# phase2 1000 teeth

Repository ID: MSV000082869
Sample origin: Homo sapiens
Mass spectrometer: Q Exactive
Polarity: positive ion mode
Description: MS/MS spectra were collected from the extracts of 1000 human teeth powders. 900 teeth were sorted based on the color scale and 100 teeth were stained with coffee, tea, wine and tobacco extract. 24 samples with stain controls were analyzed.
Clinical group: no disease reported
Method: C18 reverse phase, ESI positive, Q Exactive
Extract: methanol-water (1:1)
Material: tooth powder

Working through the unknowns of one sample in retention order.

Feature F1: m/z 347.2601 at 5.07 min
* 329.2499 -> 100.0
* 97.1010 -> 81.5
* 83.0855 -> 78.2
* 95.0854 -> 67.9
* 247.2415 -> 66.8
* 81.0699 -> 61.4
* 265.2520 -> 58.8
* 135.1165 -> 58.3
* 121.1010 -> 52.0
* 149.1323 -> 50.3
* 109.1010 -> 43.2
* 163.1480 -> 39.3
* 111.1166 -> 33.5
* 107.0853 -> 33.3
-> Mass differences fit H2O to 329.2499. Ranked ion formulas (unconfirmed): C19H39O3S+ (score 0.70, explains 100%). Top candidate: [M+H]+ of C19H38O3S. If C19H39O3S+: peaks explained: 329.2499 C19H37O2S+, 265.2520 C18H33O+, 247.2415 C18H31+, 163.1480 C12H19+, 149.1323 C11H17+, 135.1165 C10H15+, 121.1010 C9H13+, 111.1166 C8H15+, 109.1010 C8H13+, 107.0853 C8H11+, 97.1010 C7H13+, 95.0854 C7H11+, 83.0855 C6H11+, 81.0699 C6H9+. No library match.

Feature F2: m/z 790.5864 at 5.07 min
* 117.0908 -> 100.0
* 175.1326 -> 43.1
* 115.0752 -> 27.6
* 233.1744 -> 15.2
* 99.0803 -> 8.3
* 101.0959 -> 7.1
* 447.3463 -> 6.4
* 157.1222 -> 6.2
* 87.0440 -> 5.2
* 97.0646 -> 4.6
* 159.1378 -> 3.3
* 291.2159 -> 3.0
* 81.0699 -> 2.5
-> [M+NH4]+ of C39H80O14, probably CC(O)COC(C)COC(C)COC(C)COC(C)COC(C)COC(C)COC(C)COC(C)COC(C)COC(C)COC(C)COC(C)CO. (p = 0.76).
Fragment ions: 87.0440 C4H7O2+; 97.0646 C6H9O+; 99.0803 C6H11O+; 101.0959 C6H13O+; 115.0752 C6H11O2+; 117.0908 C6H13O2+; 157.1222 C9H17O2+; 175.1326 C9H19O3+; 233.1744 C12H25O4+
Chance of each structure for C39H80O14 [M+NH4]+: CC(O)COC(C)COC(C)COC(C)COC(C)COC(C)COC(C)COC(C)COC(C)COC(C)COC(C)COC(C)COC(C)CO: 76%; something else: 24%

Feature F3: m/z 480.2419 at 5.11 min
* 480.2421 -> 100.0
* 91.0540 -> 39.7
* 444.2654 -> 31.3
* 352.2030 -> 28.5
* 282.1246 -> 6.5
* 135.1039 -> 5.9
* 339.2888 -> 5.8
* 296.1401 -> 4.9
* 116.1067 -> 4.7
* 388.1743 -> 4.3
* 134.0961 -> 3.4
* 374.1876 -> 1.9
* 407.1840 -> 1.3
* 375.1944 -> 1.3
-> Mass differences fit HCl to 444.2654. By mass alone: 134.0961 C9H12N+, 116.1067 C6H14NO+, 91.0540 C7H7+. Commonly read as 91.0540 (benzyl or tropylium), though other structures fit. No formula scored well. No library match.

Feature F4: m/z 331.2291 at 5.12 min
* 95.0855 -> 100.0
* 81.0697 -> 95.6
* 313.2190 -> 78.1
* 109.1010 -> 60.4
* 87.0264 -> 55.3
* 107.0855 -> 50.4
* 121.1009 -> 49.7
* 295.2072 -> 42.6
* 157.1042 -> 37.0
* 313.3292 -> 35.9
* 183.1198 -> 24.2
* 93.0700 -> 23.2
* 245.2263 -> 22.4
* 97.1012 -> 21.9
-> Tentative composition C18H35O3S+. (p = 0.56).
Fragment ions: 81.0697 C6H9+; 87.0264 C4H7S+; 93.0700 C7H9+; 95.0855 C7H11+; 97.1012 C7H13+; 107.0855 C8H11+; 109.1010 C8H13+; 121.1009 C9H13+; 157.1042 C9H17S+; 183.1198 C11H19S+; 245.2263 C18H29+ (loss of H6O3S); 313.2190 C18H33O2S+ (loss of H2O)

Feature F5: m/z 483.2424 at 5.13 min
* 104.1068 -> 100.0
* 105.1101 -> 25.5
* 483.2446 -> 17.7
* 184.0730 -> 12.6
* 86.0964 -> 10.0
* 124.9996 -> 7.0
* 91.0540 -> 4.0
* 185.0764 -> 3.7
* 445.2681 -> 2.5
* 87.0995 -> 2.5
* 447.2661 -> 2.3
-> By mass alone: 104.1068 C5H14NO+, 86.0964 C5H12N+. Commonly read as 104.1068 (choline), though other structures fit. No formula scored well. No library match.

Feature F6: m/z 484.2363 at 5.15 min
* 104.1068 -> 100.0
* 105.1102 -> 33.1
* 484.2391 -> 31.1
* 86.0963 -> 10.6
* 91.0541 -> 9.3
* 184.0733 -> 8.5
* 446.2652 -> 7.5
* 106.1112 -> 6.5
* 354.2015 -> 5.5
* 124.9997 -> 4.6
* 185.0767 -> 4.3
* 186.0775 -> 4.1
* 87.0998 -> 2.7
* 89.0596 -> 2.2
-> Tentative composition C27H40ClKNO2+. Another ion of the same compound would help confirm this. (p = 0.77).
Fragment ions: 86.0963 C5H12N+; 91.0541 C7H7+; 104.1068 C5H14NO+; 124.9997 C4H6KO2+; 184.0733 C7H15KNO2+; 484.2391 C27H40ClKNO2+ (precursor)

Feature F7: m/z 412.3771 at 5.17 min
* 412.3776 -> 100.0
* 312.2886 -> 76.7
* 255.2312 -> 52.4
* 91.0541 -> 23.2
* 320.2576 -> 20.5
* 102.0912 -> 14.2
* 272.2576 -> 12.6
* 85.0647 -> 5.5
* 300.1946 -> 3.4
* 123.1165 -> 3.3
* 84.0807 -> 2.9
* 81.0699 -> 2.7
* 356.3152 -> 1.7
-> C25H50NO3+; most likely C25H49NO3 as [M+H]+. No structure assigned. Likely class: Fatty Acyls. This scan alone may not settle the call. (p = 0.83).
Fragment ions: 85.0647 C5H9O+; 91.0541 C7H7+; 102.0912 C5H12NO+; 123.1165 C9H15+; 255.2312 C16H31O2+; 272.2576 C16H34NO2+; 312.2886 C19H38NO2+; 412.3776 C25H50NO3+ (precursor)
Chance of each structure for C25H49NO3 [M+H]+: CCCCCCCCCCCCCC(=O)OCCN1C(C)(C)CC(O)CC1(C)C (in silico): 15%; something else: 85%

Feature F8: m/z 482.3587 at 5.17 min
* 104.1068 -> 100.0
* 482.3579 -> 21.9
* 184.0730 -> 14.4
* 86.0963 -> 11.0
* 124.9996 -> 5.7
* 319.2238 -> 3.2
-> Likely the lipid LPC O-16:0 (C24H52NO6P, [M+H]+). (p = 0.84).
Fragment ions: 86.0963 C5H12N+; 104.1068 C5H14NO+; 124.9996 C2H6O4P+; 184.0730 C5H15NO4P+; 482.3579 C24H53NO6P+ (precursor)

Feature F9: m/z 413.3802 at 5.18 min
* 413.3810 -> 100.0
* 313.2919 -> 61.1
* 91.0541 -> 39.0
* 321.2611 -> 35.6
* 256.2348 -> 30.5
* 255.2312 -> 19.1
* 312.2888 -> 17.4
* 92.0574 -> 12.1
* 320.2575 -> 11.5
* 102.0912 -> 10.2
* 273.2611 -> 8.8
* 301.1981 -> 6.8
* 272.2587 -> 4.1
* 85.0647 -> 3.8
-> Tentative composition C25H50NO3+. The selected precursor is its M+1 isotope peak.

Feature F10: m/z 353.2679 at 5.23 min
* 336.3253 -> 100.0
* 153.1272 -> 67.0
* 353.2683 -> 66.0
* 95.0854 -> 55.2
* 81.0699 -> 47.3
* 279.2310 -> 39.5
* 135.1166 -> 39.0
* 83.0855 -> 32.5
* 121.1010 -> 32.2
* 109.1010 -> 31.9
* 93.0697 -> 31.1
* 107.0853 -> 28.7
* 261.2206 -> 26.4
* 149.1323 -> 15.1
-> Ion formula C21H37O4+; adduct and structure open. (p = 1.00).
Fragment ions: 81.0699 C6H9+; 83.0855 C6H11+; 93.0697 C7H9+; 95.0854 C7H11+; 107.0853 C8H11+; 109.1010 C8H13+; 121.1010 C9H13+; 135.1166 C10H15+; 149.1323 C11H17+; 153.1272 C10H17O+; 261.2206 C18H29O+ (loss of C3H8O3); 279.2310 C18H31O2+ (loss of C3H6O2); 353.2683 C21H37O4+ (precursor)

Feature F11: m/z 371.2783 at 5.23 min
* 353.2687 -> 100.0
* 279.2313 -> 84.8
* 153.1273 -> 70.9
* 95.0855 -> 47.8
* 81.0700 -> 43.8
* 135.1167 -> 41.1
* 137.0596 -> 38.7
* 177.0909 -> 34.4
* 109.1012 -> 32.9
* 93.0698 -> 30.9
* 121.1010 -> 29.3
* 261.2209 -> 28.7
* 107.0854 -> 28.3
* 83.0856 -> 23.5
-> Tentatively the lipid MG 18:2;O (C21H38O5, [M+H]+). (p = 0.62).
Fragment ions: 81.0700 C6H9+; 83.0856 C6H11+; 93.0698 C7H9+; 95.0855 C7H11+; 107.0854 C8H11+; 109.1012 C8H13+; 121.1010 C9H13+; 135.1167 C10H15+; 137.0596 C8H9O2+; 153.1273 C10H17O+; 177.0909 C11H13O2+; 261.2209 C18H29O+; 279.2313 C18H31O2+ (loss of C3H8O3); 353.2687 C21H37O4+ (loss of H2O)

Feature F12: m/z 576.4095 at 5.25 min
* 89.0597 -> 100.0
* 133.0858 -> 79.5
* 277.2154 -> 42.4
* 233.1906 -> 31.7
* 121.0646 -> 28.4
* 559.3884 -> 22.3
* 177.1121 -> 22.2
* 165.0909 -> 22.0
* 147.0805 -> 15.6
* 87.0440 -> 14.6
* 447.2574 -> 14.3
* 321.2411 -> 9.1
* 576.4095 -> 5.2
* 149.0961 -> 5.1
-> Tentatively Anapoe-X-114, CC(C)(C)CC(C)(C)c1ccc(OCCOCCOCCOCCOCCOCCOCCOCCO)cc1 (C30H54O9, [M+NH4]+). (p = 0.53).
Fragment ions: 87.0440 C4H7O2+; 89.0597 C4H9O2+; 121.0646 C8H9O+; 133.0858 C6H13O3+; 147.0805 C10H11O+; 149.0961 C10H13O+; 165.0909 C10H13O2+; 177.1121 C8H17O4+; 233.1906 C16H25O+; 277.2154 C18H29O2+; 447.2574 C22H39O9+; 576.4095 C30H58NO9+ (precursor)
Chance of each structure for C30H54O9 [M+NH4]+: Anapoe-X-114, CC(C)(C)CC(C)(C)c1ccc(OCCOCCOCCOCCOCCOCCOCCOCCO)cc1: 53%; CCCCCCCCc1ccc(OCCOCCOCCOCCOCCOCCOCCOCCO)cc1: 11%; something else: 36%

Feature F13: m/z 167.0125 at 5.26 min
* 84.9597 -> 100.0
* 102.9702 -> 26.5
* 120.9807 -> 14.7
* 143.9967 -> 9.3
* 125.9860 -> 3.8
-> Reads as inorganic or metal-containing ion. (p = 0.80)

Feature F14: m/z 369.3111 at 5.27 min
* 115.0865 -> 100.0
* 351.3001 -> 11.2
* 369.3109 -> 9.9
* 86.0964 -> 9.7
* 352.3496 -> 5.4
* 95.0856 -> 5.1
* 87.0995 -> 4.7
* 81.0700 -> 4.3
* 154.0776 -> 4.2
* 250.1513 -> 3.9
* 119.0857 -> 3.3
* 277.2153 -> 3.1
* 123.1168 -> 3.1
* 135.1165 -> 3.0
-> [M+H-H2O]+ of C21H42N2O4; a weak lead is 3-hydroxyhexadecanoyl ornithine, CCCCCCCCCCCCCC(O)CC(=O)NC(CCCN)C(=O)O or something close to it. (p = 0.62).
Fragment ions: 81.0700 C6H9+; 86.0964 C5H12N+; 95.0856 C7H11+; 115.0865 C5H11N2O+; 351.3001 C21H39N2O2+ (loss of H2O); 369.3109 C21H41N2O3+ (precursor)
Chance of each structure: 3-hydroxyhexadecanoyl ornithine, CCCCCCCCCCCCCC(O)CC(=O)NC(CCCN)C(=O)O as [M+H-H2O]+: 6%; 3-hydroxy-N-[(3R)-2-oxopiperidin-3-yl]hexadecanamide, CCCCCCCCCCCCCC(O)CC(=O)NC1CCCNC1=O as [M+H]+: 5%; something else: 89%

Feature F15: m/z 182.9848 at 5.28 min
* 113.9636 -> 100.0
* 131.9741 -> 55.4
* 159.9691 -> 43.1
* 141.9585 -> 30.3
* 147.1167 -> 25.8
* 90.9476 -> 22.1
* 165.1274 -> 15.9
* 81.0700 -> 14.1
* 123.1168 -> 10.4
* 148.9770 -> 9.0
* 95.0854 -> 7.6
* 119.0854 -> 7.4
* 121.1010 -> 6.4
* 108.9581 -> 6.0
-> Reads as inorganic or metal-containing ion. This scan alone may not settle the call. (p = 0.78)

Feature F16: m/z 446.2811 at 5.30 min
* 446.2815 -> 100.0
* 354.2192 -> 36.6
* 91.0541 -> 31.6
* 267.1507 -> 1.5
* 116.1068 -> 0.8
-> Tentatively Strepthonium A, CC(C)(C)CC(C)(C)c1ccc(OCCOCC[N+](C)(C)Cc2ccccc2)c(Cl)c1 (C27H41ClNO2, [M]+). (p = 0.65).
Fragment ions: 91.0541 C7H7+; 267.1507 C16H24ClO+; 354.2192 C20H33ClNO2+ (loss of C7H8); 446.2815 C27H41ClNO2+ (precursor)
Chance of each structure for C27H41ClNO2 [M]+: Strepthonium A, CC(C)(C)CC(C)(C)c1ccc(OCCOCC[N+](C)(C)Cc2ccccc2)c(Cl)c1: 65%; something else: 35%

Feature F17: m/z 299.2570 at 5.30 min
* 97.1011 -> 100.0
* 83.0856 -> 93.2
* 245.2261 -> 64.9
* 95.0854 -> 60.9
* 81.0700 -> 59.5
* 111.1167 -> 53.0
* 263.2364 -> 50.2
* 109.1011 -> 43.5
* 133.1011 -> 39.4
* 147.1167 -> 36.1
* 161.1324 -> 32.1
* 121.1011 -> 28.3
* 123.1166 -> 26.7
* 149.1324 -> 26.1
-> C18H35O3+; most likely C18H34O3 as [M+H]+. No structure assigned. (p = 0.80).
Fragment ions: 81.0700 C6H9+; 83.0856 C6H11+; 95.0854 C7H11+; 97.1011 C7H13+; 109.1011 C8H13+; 111.1167 C8H15+; 121.1011 C9H13+; 123.1166 C9H15+; 133.1011 C10H13+; 147.1167 C11H15+; 149.1324 C11H17+; 161.1324 C12H17+; 245.2261 C18H29+ (loss of 3 H2O); 263.2364 C18H31O+ (loss of 2 H2O)
Chance of each structure for C18H34O3 [M+H]+: FA 18:1+1O, CCCCCCCCC1OC1CCCCCCCC(=O)O: 31%; 10-Oxooctadecanoic acid, CCCCCCCCC(=O)CCCCCCCCC(=O)O: 5%; 12-Oxooctadecanoic acid, CCCCCCC(=O)CCCCCCCCCCC(=O)O: 4%; something else: 60%

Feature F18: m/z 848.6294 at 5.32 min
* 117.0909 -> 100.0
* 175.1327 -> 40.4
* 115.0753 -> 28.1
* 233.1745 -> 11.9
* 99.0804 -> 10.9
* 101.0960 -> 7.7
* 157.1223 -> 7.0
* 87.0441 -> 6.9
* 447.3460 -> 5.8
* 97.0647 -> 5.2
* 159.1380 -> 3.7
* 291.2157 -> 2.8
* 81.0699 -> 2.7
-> [M+NH4]+ of C42H86O15, probably CC(O)COC(C)COC(C)COC(C)COC(C)COC(C)COC(C)COC(C)COC(C)COC(C)COC(C)COC(C)COC(C)COC(C)CO. (p = 0.78).
Fragment ions: 87.0441 C4H7O2+; 97.0647 C6H9O+; 99.0804 C6H11O+; 101.0960 C6H13O+; 115.0753 C6H11O2+; 117.0909 C6H13O2+; 157.1223 C9H17O2+; 175.1327 C9H19O3+; 233.1745 C12H25O4+; 447.3460 C28H47O4+
Chance of each structure for C42H86O15 [M+NH4]+: CC(O)COC(C)COC(C)COC(C)COC(C)COC(C)COC(C)COC(C)COC(C)COC(C)COC(C)COC(C)COC(C)COC(C)CO: 78%; something else: 22%

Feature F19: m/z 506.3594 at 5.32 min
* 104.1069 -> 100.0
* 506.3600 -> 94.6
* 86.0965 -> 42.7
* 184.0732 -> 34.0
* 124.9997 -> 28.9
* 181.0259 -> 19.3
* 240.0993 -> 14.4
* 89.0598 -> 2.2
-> Tentatively the lipid LPC O-18:2 (C26H52NO6P, [M+H]+). (p = 0.50).
Fragment ions: 86.0965 C5H12N+; 104.1069 C5H14NO+; 124.9997 C2H6O4P+; 181.0259 C5H10O5P+; 184.0732 C5H15NO4P+; 240.0993 C8H19NO5P+; 506.3600 C26H53NO6P+ (precursor)

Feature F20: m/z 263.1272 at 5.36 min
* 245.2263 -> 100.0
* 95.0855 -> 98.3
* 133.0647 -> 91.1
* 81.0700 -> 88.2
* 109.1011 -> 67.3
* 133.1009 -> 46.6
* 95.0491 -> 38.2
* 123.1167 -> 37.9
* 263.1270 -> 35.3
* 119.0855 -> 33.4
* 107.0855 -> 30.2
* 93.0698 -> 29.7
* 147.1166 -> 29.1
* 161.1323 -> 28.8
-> Ion formula C15H19O4+; adduct and structure open. (p = 0.99).
Fragment ions: 81.0700 C6H9+; 93.0698 C7H9+; 95.0491 C6H7O+; 95.0855 C7H11+; 107.0855 C8H11+; 109.1011 C8H13+; 119.0855 C9H11+; 123.1167 C9H15+; 133.0647 C9H9O+; 133.1009 C10H13+; 147.1166 C11H15+; 161.1323 C12H17+; 263.1270 C15H19O4+ (precursor)

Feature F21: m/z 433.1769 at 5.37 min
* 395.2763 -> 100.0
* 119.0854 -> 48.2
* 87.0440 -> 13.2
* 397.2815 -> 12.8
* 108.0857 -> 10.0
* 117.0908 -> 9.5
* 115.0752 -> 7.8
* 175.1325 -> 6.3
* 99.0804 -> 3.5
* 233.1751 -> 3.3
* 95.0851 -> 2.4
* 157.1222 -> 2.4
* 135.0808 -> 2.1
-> By mass alone: 119.0854 C9H11+, 117.0908 C6H13O2+, 115.0752 C6H11O2+, 87.0440 C4H7O2+. No formula scored well. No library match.

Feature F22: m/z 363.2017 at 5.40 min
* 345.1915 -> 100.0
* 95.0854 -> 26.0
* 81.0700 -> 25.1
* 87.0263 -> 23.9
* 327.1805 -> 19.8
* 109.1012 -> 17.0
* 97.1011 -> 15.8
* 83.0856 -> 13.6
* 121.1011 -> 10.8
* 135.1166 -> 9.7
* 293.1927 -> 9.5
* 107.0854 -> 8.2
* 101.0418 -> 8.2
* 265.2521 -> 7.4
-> Mass differences fit H2O to 345.1915, 2 H2O to 327.1805. Ranked ion formulas (unconfirmed): C18H27N4O4+ (score 0.51, explains 75%); C17H31O8+ (score 0.44, explains 72%). Top candidate: [M+H]+ of C18H26N4O4. If C18H27N4O4+: peaks explained: 345.1915 C18H25N4O3+, 327.1805 C18H23N4O2+, 135.1166 C10H15+, 121.1011 C9H13+, 109.1012 C8H13+, 107.0854 C8H11+, 97.1011 C7H13+, 95.0854 C7H11+, 83.0856 C6H11+, 81.0700 C6H9+. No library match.

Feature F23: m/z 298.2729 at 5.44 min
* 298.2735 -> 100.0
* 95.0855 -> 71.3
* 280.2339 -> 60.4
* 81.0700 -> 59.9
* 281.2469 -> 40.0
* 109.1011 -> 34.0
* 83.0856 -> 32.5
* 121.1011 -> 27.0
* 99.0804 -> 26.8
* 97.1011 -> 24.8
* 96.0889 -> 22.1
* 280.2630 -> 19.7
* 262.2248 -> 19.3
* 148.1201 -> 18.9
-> Ion formula C18H36NO2+; adduct and structure open. This scan alone may not settle the call. (p = 0.97).
Fragment ions: 81.0700 C6H9+; 83.0856 C6H11+; 95.0855 C7H11+; 97.1011 C7H13+; 99.0804 C6H11O+; 109.1011 C8H13+; 121.1011 C9H13+; 280.2630 C18H34NO+ (loss of H2O); 281.2469 C18H33O2+ (loss of NH3); 298.2735 C18H36NO2+ (precursor)

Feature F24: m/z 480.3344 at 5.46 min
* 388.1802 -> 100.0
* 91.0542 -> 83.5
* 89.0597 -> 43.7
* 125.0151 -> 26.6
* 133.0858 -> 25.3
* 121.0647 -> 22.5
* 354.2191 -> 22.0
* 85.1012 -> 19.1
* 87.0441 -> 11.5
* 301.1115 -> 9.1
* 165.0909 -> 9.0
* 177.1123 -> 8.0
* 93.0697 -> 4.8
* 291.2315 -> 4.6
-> By mass alone: 133.0858 C6H13O3+, 121.0647 C8H9O+, 91.0542 C7H7+, 89.0597 C4H9O2+, 87.0441 C4H7O2+, 85.1012 C6H13+. Commonly read as 133.0858 (polyethylene glycol unit), 91.0542 (benzyl or tropylium), 89.0597 (polyethylene glycol unit), though other structures fit. No formula scored well. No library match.

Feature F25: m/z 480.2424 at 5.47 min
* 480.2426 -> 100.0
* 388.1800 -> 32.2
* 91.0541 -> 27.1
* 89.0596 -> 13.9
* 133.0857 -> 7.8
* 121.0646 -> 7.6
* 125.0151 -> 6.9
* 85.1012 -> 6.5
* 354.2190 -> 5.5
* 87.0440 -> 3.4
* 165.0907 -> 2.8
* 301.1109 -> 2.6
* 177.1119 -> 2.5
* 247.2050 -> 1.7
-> By mass alone: 133.0857 C6H13O3+, 121.0646 C8H9O+, 91.0541 C7H7+, 89.0596 C4H9O2+, 87.0440 C4H7O2+, 85.1012 C6H13+. Commonly read as 133.0857 (polyethylene glycol unit), 91.0541 (benzyl or tropylium), 89.0596 (polyethylene glycol unit), though other structures fit. No formula scored well. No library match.

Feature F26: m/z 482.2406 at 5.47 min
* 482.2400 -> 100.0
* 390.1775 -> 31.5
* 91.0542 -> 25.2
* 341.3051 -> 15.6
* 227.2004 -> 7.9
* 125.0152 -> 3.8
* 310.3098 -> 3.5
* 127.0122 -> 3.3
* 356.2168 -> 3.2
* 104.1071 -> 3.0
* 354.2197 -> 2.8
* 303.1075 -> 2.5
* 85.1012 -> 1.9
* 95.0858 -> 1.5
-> By mass alone: 104.1071 C5H14NO+, 91.0542 C7H7+, 85.1012 C6H13+. Commonly read as 91.0542 (benzyl or tropylium), though other structures fit. No formula scored well. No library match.

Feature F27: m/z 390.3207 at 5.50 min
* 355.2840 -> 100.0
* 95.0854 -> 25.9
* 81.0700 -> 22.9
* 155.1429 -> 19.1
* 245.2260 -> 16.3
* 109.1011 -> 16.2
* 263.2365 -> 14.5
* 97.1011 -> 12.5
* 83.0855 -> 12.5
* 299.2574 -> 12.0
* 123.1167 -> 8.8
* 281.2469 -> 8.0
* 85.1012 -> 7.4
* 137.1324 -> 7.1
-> Likely the lipid MG 18:1;O (C21H40O5, [M+NH4]+). (p = 0.74).
Fragment ions: 81.0700 C6H9+; 83.0855 C6H11+; 85.1012 C6H13+; 95.0854 C7H11+; 97.1011 C7H13+; 109.1011 C8H13+; 123.1167 C9H15+; 137.1324 C10H17+; 155.1429 C10H19O+; 245.2260 C18H29+; 263.2365 C18H31O+; 281.2469 C18H33O2+; 299.2574 C18H35O3+ (loss of C3H9NO2); 355.2840 C21H39O4+ (loss of H2O + NH3)

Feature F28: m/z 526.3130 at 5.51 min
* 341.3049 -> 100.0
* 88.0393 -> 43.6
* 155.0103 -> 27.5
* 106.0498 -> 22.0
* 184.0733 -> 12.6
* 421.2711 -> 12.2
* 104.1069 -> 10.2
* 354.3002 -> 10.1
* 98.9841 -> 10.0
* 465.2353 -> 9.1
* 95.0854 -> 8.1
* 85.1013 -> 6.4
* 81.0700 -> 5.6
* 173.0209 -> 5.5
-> Tentatively the lipid LPS 18:0 (C24H48NO9P, [M+H]+). (p = 0.90).
Fragment ions: 81.0700 C6H9+; 85.1013 C6H13+; 88.0393 C3H6NO2+; 95.0854 C7H11+; 98.9841 H4O4P+; 104.1069 C5H14NO+; 106.0498 C3H8NO3+; 155.0103 C3H8O5P+; 173.0209 C3H10O6P+; 184.0733 C5H15NO4P+; 341.3049 C21H41O3+; 354.3002 C21H40NO3+; 421.2711 C21H42O6P+

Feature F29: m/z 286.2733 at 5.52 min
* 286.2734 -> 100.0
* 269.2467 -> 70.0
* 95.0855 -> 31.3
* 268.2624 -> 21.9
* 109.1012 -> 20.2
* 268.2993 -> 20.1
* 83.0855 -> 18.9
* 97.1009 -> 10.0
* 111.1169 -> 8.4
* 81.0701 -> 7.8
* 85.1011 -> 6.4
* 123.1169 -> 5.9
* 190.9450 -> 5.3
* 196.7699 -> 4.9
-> Likely Pentadecanoyl Ethanolamide, CCCCCCCCCCCCCCC(=O)NCCO or a close isomer (C17H35NO2, [M+H]+). (p = 0.78).
Fragment ions: 81.0701 C6H9+; 83.0855 C6H11+; 85.1011 C6H13+; 95.0855 C7H11+; 97.1009 C7H13+; 109.1012 C8H13+; 111.1169 C8H15+; 123.1169 C9H15+; 268.2624 C17H34NO+ (loss of H2O); 269.2467 C17H33O2+ (loss of NH3); 286.2734 C17H36NO2+ (precursor)
Chance of each structure for C17H35NO2 [M+H]+: Pentadecanoyl Ethanolamide, CCCCCCCCCCCCCCC(=O)NCCO: 10%; something else: 90%
